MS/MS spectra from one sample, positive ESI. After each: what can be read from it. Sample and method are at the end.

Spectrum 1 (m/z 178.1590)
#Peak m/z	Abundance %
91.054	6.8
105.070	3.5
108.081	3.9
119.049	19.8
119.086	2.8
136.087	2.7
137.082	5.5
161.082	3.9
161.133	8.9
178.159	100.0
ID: Likely formula C12H19N ([M+H]+, ion C12H20N+). It comes off at 13.1 min.

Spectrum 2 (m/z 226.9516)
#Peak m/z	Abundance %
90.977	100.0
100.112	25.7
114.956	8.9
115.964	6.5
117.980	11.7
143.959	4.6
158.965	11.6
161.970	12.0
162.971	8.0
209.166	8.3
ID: Reads as salt cluster ion (C3H3O6Na4+). This scan alone may not settle the call. It comes off at 13.1 min.

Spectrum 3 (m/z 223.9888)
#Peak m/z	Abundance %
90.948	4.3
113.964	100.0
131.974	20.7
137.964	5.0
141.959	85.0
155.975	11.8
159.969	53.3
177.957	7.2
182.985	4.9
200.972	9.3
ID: Likely inorganic or metal-containing ion. It comes off at 13.1 min.

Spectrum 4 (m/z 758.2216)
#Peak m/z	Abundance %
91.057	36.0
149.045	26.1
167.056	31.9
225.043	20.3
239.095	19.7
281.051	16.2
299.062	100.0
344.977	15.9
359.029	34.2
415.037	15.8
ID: By mass alone: 149.045 C5H9O5+. No formula scored well. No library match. It comes off at 12.7 min.

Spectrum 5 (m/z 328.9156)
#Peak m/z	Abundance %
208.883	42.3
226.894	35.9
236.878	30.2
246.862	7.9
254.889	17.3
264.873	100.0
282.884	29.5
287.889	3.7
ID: Likely inorganic or metal-containing ion. It comes off at 13.2 min.

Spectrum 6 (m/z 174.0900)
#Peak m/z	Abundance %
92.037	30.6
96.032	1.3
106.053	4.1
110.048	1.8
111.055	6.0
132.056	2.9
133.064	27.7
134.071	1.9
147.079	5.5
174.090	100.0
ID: Precursor loses HCN to 147.079. By mass alone: 134.071 C7H8N3+, 132.056 C7H6N3+. No formula scored well. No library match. It comes off at 12.7 min.

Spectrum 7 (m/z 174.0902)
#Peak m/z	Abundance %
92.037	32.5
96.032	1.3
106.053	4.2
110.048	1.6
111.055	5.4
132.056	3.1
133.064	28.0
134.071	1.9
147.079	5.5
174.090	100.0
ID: Precursor loses HCN to 147.079. By mass alone: 134.071 C7H8N3+, 132.056 C7H6N3+. No formula scored well. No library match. It comes off at 12.2 min.

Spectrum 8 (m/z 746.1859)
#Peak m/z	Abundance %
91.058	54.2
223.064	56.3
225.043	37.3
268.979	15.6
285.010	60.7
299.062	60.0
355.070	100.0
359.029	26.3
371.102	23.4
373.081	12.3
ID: Likely siloxane background ion. It comes off at 12.6 min.

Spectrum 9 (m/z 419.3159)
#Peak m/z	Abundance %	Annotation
85.101	81.2	C6H13+
101.060	11.0	C5H9O2+
111.044	21.5	C6H7O2+
129.055	24.5	C6H9O3+
130.058	11.1
147.065	12.7	C6H11O4+
149.024	100.0	C8H5O3+
201.112	38.4	C10H17O4+
202.116	31.2
402.222	20.1
ID: [M+H]+ of C26H42O4; a weak lead is Diisononyl phthalate, CC(C)CCCCCCOC(=O)c1ccccc1C(=O)OCCCCCCC(C)C or something close to it. Class: Benzene and substituted derivatives. It comes off at 12.3 min.
Possible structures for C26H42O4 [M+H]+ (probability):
- Diisononyl phthalate, CC(C)CCCCCCOC(=O)c1ccccc1C(=O)OCCCCCCC(C)C 6%
- Octyl decyl phthalate, CCCCCCCCCCOC(=O)c1ccccc1C(=O)OCCCCCCCC 5%
- bis(2-methyloctyl) benzene-1,2-dicarboxylate, CCCCCCC(C)COC(=O)c1ccccc1C(=O)OCC(C)CCCCCC 4%
- bis(4,5-dimethylheptyl) benzene-1,2-dicarboxylate, CCC(C)C(C)CCCOC(=O)c1ccccc1C(=O)OCCCC(C)C(C)CC 4%
- bis(2-ethylheptyl) benzene-1,2-dicarboxylate, CCCCCC(CC)COC(=O)c1ccccc1C(=O)OCC(CC)CCCCC 4%
- not listed 77%

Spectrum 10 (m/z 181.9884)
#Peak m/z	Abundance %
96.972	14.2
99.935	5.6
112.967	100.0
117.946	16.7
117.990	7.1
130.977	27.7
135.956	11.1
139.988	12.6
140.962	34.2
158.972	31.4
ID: Likely inorganic or metal-containing ion. It comes off at 13.2 min.

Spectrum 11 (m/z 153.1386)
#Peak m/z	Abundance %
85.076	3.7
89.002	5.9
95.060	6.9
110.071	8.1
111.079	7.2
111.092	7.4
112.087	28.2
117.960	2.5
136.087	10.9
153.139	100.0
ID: Tentative composition C9H17N2+. The call may need more than this one scan. It comes off at 12.7 min.

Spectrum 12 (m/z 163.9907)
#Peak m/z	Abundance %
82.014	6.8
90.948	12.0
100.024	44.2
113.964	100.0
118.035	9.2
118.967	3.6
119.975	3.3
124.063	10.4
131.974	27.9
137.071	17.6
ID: Reads as iron adduct ion (FeC5H6N3+). It comes off at 13.1 min.

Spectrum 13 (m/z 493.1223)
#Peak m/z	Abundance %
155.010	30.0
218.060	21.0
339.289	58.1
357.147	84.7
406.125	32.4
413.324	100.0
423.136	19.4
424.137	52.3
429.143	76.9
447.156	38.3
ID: No formula scored well. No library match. It comes off at 13.1 min.

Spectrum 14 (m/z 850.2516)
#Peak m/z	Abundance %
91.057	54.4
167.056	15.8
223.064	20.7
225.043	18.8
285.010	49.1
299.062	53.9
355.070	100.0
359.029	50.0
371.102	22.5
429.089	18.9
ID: Likely siloxane background ion. It comes off at 12.0 min.

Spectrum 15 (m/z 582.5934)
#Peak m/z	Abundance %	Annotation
281.295	41.4	C18H37N2+
282.280	100.0	C18H36NO+
299.306	31.2	C18H39N2O+
457.350	40.8
537.536	29.2	C34H69N2O2+
ID: Likely formula C36H72N2O2 ([M+NH4]+, ion C36H76N3O2+). It comes off at 13.1 min.
Possible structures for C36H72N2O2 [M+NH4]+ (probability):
- N-[2-(hexadecanoylamino)ethyl]octadecanamide, CCCCCCCCCCCCCCCCCC(=O)NCCNC(=O)CCCCCCCCCCCCCCC 37%
- not listed 63%

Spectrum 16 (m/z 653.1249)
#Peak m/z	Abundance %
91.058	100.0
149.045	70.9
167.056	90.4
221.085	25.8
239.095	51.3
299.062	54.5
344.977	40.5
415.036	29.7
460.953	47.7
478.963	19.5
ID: Likely siloxane background ion. It comes off at 11.9 min.

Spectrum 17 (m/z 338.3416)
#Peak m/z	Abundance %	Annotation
81.070	40.8	C6H9+
83.086	52.9	C6H11+
95.086	35.8	C7H11+
97.101	52.5	C7H13+
109.101	27.3	C8H13+
111.117	24.8	C8H15+
135.117	30.5	C10H15+
303.304	29.4	C22H39+
321.315	40.7	C22H41O+
338.342	100.0	precursor
ID: Likely formula C22H43NO ([M+H]+, ion C22H44NO+). Class: Fatty Acyls. It comes off at 12.4 min.

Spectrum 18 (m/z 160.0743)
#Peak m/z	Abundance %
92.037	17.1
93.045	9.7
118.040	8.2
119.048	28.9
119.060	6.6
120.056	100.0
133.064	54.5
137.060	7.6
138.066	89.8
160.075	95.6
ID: Precursor loses HCN to 133.064. By mass alone: 120.056 C6H6N3+, 119.060 C7H7N2+, 118.040 C6H4N3+, 93.045 C5H5N2+. No formula scored well. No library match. It comes off at 12.4 min.

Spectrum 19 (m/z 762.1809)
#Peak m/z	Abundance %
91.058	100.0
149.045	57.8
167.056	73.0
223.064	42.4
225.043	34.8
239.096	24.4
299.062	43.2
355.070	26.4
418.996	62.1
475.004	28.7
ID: Likely siloxane background ion. It comes off at 12.2 min.

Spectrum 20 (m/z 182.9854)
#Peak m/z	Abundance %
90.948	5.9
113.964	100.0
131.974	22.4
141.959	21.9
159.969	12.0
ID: Likely inorganic or metal-containing ion. It comes off at 13.1 min.

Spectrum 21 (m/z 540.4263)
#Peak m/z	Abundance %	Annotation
95.086	17.9	C7H11+
303.270	45.1
361.274	31.3
363.289	100.0	C23H39O3+
385.311	23.1
399.326	30.2
427.322	25.8	C28H43O3+
445.334	53.9
477.359	65.5	C29H49O5+
495.368	38.4	C29H51O6+
ID: Likely formula C31H54O6 ([M+NH4]+, ion C31H58NO6+). It comes off at 12.0 min.

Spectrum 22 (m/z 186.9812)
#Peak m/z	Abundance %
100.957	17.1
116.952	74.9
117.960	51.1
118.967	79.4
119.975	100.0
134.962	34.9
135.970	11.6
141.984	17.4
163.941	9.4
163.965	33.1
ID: Likely inorganic or metal-containing ion. It comes off at 13.1 min.

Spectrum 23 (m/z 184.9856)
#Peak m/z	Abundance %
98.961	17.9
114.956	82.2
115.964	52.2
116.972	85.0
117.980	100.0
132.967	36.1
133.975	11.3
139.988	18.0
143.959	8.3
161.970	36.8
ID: Likely inorganic or metal-containing ion. It comes off at 12.6 min.

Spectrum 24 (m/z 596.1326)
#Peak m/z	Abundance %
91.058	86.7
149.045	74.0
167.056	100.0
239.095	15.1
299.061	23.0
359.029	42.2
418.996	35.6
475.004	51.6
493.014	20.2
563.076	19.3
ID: Likely siloxane background ion. It comes off at 12.6 min.

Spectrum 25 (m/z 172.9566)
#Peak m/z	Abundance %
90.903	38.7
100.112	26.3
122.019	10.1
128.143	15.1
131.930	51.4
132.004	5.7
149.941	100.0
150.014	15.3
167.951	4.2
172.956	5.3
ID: Reads as iron adduct ion (FeC4H6N2Cl+). It comes off at 13.1 min.

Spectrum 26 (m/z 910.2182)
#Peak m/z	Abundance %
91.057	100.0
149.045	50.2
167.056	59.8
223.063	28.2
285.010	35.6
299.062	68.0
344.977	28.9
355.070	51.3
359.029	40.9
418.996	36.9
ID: Likely siloxane background ion. It comes off at 12.1 min.

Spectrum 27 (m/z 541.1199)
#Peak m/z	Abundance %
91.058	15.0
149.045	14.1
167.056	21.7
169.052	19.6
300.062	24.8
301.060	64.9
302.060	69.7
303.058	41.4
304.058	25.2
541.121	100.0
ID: By mass alone: 149.045 C5H9O5+. No formula scored well. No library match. It comes off at 12.4 min.

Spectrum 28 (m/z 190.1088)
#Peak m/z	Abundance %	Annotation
80.050	10.1	C5H6N+
85.040	8.9
108.056	7.0	C5H6N3+
123.964	6.8
124.087	7.0	C6H10N3+
125.980	12.5
148.996	32.9
149.082	100.0	C7H9N4+
167.007	33.8
190.108	12.4	precursor
ID: Composition C9H12N5+; not identified further. This scan alone may not settle the call. It comes off at 13.1 min.

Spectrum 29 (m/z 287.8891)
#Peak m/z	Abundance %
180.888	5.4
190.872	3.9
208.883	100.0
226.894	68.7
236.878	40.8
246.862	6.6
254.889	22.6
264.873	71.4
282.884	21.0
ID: Likely inorganic or metal-containing ion. It comes off at 13.2 min.

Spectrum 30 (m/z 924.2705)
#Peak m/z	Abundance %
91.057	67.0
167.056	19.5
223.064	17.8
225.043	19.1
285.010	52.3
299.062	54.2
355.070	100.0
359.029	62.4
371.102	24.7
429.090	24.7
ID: Likely siloxane background ion. It comes off at 12.0 min.

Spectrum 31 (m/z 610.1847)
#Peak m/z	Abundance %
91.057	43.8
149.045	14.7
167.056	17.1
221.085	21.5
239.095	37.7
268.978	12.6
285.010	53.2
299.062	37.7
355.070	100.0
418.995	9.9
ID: Likely siloxane background ion. It comes off at 12.7 min.

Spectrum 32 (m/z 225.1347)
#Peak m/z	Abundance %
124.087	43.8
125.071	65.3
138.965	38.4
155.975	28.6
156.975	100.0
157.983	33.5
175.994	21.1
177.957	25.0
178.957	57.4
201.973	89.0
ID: Tentative composition C10H17N4O2+. This ion alone may not settle the call. Some main peaks are unassigned, so the spectrum may be mixed. It comes off at 13.1 min.

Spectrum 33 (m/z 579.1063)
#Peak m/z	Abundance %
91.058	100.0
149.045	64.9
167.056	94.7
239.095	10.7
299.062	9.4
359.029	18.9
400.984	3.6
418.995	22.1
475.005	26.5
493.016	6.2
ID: Likely siloxane background ion. It comes off at 12.2 min.

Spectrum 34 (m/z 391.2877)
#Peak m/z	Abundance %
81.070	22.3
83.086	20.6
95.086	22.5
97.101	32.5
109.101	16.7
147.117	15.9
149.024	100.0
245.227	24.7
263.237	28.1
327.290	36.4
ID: By mass alone: 147.117 C11H15+, 109.101 C8H13+, 97.101 C7H13+, 95.086 C7H11+, 83.086 C6H11+, 81.070 C6H9+. Candidate ion formulas, none certain: C21H43O4S+, score 0.44. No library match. It comes off at 11.9 min.

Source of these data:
Instrument: Q Exactive
Study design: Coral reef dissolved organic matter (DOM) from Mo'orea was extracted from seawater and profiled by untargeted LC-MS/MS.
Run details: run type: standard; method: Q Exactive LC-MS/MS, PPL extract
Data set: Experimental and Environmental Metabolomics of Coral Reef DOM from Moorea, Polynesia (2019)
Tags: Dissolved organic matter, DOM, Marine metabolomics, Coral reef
